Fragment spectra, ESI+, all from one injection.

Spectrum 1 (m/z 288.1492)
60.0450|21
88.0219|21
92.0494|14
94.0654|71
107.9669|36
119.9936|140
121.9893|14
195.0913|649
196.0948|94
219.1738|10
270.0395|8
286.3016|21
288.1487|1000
[M+H]+ of C19H17N3; a weak lead is Triphenylguanidine, c1ccc(N=C(Nc2ccccc2)Nc2ccccc2)cc1 or something close to it. Class: Benzene and substituted derivatives. Elutes at 13 s.
Peak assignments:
  94.0654 = C6H8N+
  195.0913 = C13H11N2+ (loss of C6H7N)
  288.1487 = C19H18N3+ precursor
Candidates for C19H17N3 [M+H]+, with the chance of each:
  0.36 Triphenylguanidine, c1ccc(N=C(Nc2ccccc2)Nc2ccccc2)cc1
  0.03 C.I. Basic Red 9, N=C1C=CC(=C(c2ccc(N)cc2)c2ccc(N)cc2)C=C1
  0.61 something else

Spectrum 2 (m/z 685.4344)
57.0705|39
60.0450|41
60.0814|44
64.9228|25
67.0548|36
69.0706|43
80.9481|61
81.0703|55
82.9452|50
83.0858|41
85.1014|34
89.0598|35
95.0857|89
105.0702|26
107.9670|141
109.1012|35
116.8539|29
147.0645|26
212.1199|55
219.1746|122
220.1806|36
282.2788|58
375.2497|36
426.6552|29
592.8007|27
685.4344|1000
Best ion formula, uncertain: C42H63NaO4P+. Another ion of the same compound would help confirm this. Elutes at 13 s.

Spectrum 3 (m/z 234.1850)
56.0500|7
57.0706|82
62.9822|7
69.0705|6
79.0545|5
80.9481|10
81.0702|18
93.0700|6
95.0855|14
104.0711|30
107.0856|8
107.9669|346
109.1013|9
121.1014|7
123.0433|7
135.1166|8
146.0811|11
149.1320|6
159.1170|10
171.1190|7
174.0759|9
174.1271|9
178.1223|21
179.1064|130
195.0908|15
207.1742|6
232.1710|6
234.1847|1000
Best ion formula, uncertain: C15H24NO+. Elutes at 14 s.

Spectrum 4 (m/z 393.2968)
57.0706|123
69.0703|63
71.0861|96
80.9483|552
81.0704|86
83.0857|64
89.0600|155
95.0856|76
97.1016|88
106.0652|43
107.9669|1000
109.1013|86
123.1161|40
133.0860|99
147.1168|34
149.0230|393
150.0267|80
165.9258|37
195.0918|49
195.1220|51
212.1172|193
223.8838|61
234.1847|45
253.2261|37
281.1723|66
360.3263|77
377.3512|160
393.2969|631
Best ion formula, uncertain: C22H42NaO4+. The call may need more than this one scan. Elutes at 19 s.

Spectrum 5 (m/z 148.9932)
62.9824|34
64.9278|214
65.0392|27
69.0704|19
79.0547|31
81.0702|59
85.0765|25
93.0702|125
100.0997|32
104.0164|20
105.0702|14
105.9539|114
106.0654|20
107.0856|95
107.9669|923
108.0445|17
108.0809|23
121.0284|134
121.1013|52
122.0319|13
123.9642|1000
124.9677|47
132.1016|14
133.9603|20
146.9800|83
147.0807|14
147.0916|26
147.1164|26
Unassigned. Elutes at 20 s.

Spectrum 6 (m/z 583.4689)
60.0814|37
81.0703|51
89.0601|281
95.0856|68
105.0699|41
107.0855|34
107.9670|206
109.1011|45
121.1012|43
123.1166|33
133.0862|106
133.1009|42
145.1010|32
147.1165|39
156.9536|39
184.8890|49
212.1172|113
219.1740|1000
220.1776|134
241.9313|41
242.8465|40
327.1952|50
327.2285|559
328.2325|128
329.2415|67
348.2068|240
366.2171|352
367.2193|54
Best ion formula, uncertain: C36H64NaO4+. Elutes at 21 s.

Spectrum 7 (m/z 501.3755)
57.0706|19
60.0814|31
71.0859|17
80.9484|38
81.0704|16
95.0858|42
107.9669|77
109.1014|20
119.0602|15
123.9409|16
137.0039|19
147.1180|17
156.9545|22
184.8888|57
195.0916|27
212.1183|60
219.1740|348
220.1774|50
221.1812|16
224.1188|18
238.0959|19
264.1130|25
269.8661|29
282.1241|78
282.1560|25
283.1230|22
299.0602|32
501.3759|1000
Small ions: 109.1014 C8H13+, 95.0858 C7H11+. Elutes at 21 s.

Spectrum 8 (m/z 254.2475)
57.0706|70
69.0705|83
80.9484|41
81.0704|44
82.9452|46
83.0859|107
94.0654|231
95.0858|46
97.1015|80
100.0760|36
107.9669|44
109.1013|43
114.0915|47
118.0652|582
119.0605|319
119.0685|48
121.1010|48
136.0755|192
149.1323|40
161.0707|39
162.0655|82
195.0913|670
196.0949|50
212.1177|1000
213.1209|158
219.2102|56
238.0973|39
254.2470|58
Small ions: 97.1015 C7H13+, 83.0859 C6H11+. Elutes at 21 s.

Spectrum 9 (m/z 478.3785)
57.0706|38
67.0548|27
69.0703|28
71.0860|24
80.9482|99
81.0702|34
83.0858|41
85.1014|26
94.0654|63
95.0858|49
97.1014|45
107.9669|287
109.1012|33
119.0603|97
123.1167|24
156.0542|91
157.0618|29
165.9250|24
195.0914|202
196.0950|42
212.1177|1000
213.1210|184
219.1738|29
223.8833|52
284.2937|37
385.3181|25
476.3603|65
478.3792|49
Likely formula C31H47N3O ([M+H]+, ion C31H48N3O+). Class: Benzene and substituted derivatives. Elutes at 22 s.
Peak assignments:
  83.0858 = C6H11+
  94.0654 = C6H8N+
  95.0858 = C7H11+
  97.1014 = C7H13+
  119.0603 = C7H7N2+
  195.0914 = C13H11N2+
  212.1177 = C13H14N3+
  478.3792 = C31H48N3O+ precursor
Candidates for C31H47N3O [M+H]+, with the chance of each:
  0.20 CCCCCCCCCCCCCCCCCC(=O)NC(=Nc1ccccc1)Nc1ccccc1 (in silico)
  0.80 something else

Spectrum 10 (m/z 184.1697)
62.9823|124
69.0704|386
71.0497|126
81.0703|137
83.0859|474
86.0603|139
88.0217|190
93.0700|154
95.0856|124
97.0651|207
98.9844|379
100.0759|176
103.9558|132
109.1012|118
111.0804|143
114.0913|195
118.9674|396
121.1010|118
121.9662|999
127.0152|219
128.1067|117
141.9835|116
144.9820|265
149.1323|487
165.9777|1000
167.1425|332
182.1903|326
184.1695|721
Best ion formula, uncertain: C11H22NO+. Elutes at 22 s.
Peak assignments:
  69.0704 = C5H9+
  71.0497 = C4H7O+
  81.0703 = C6H9+
  83.0859 = C6H11+
  86.0603 = C4H8NO+ (loss of C7H14)
  93.0700 = C7H9+ (loss of C4H13NO)
  95.0856 = C7H11+ (loss of C4H11NO)
  97.0651 = C6H9O+ (loss of C5H13N)
  100.0759 = C5H10NO+ (loss of C6H12)
  109.1012 = C8H13+ (loss of C3H9NO)
  111.0804 = C7H11O+ (loss of C4H11N)
  114.0913 = C6H12NO+ (loss of C5H10)
  121.1010 = C9H13+ (loss of C2H9NO)
  128.1067 = C7H14NO+ (loss of C4H8)
  149.1323 = C11H17+ (loss of H2O + NH3)
  167.1425 = C11H19O+ (loss of NH3)
  184.1695 = C11H22NO+ precursor

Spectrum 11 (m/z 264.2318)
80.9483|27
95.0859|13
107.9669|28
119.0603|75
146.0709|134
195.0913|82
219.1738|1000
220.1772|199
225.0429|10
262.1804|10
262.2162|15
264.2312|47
Best ion formula, uncertain: C17H30NO+. Class: Benzene and substituted derivatives. Elutes at 26 s.
Peak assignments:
  219.1738 = C15H23O+ (loss of C2H7N)
  264.2312 = C17H30NO+ precursor

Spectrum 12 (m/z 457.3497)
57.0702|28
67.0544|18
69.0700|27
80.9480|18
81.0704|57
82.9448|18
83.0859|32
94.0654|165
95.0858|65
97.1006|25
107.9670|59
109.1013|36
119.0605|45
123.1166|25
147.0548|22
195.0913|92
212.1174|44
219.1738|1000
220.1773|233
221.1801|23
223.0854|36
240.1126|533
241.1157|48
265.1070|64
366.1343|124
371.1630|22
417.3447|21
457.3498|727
Small ions: 95.0858 C7H11+, 94.0654 C6H8N+, 81.0704 C6H9+. Elutes at 26 s.

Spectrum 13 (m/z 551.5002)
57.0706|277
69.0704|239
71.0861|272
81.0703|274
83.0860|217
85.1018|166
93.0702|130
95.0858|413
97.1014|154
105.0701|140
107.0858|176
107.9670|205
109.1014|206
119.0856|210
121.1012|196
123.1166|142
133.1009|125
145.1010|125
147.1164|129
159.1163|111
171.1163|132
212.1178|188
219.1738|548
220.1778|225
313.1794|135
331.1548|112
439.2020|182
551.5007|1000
Small ions: 145.1010 C11H13+, 133.1009 C10H13+, 123.1166 C9H15+, 121.1012 C9H13+, 119.0856 C9H11+, 109.1014 C8H13+, 107.0858 C8H11+, 105.0701 C8H9+, 97.1014 C7H13+, 95.0858 C7H11+, 93.0702 C7H9+, 83.0860 C6H11+, 81.0703 C6H9+, 69.0704 C5H9+. Elutes at 29 s.

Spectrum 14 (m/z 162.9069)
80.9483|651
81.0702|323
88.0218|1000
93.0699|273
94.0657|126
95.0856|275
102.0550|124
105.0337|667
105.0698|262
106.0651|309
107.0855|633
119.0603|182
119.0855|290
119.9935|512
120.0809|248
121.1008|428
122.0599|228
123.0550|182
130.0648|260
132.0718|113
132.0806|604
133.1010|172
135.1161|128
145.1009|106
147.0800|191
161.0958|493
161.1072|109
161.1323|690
No confident match or formula. Elutes at 29 s.

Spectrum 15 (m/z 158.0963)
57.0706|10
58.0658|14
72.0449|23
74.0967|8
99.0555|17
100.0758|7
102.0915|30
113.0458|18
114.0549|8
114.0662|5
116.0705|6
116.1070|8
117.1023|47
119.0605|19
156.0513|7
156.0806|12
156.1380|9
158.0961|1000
Best ion formula, uncertain: C11H12N+. The call may need more than this one scan. Elutes at 29 s.

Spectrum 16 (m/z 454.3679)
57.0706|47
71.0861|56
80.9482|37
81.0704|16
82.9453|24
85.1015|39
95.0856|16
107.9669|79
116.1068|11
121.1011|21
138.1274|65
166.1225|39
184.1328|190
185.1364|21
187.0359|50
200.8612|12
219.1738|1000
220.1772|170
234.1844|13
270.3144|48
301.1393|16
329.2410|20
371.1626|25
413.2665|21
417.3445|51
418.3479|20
Small ions: 138.1274 C9H16N+, 71.0861 C5H11+. Elutes at 30 s.

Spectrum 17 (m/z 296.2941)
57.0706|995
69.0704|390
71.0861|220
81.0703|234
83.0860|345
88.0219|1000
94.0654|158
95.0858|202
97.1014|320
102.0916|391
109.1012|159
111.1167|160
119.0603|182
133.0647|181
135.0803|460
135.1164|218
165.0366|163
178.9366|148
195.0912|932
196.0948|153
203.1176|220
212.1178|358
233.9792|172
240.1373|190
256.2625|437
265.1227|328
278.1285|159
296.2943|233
Small ions: 111.1167 C8H15+, 109.1012 C8H13+, 102.0916 C5H12NO+, 97.1014 C7H13+, 95.0858 C7H11+, 94.0654 C6H8N+, 83.0860 C6H11+, 81.0703 C6H9+, 69.0704 C5H9+. Elutes at 30 s.

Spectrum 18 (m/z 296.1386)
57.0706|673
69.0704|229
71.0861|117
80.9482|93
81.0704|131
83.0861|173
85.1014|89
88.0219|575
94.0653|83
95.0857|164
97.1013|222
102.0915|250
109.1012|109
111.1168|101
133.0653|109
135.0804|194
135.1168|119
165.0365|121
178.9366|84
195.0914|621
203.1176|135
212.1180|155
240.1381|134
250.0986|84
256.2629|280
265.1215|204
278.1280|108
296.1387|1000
Precursor loses H2O to 278.1280. Small ions: 135.1168 C10H15+, 135.0804 C9H11O+, 111.1168 C8H15+, 109.1012 C8H13+, 102.0915 C5H12NO+, 97.1013 C7H13+, 95.0857 C7H11+, 94.0653 C6H8N+, 85.1014 C6H13+, 83.0861 C6H11+, 81.0704 C6H9+, 69.0704 C5H9+. Elutes at 30 s.

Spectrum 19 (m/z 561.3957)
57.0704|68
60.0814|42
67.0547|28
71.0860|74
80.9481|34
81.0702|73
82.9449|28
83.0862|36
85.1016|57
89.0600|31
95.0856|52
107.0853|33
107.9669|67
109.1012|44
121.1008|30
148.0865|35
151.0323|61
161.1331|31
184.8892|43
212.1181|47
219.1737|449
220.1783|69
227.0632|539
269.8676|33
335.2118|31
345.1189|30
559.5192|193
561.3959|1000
Small ions: 161.1331 C12H17+, 109.1012 C8H13+, 107.0853 C8H11+, 95.0856 C7H11+, 89.0600 C4H9O2+, 85.1016 C6H13+, 81.0702 C6H9+, 71.0860 C5H11+, 67.0547 C5H7+, 57.0704 C4H9+. Elutes at 30 s.

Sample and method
Organism: Nelumbo nucifera
MS platform: Q Exactive
Study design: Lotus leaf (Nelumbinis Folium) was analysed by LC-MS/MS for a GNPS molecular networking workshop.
This injection: material: leaf; method: Q Exactive
Dataset: Workshop molecular network
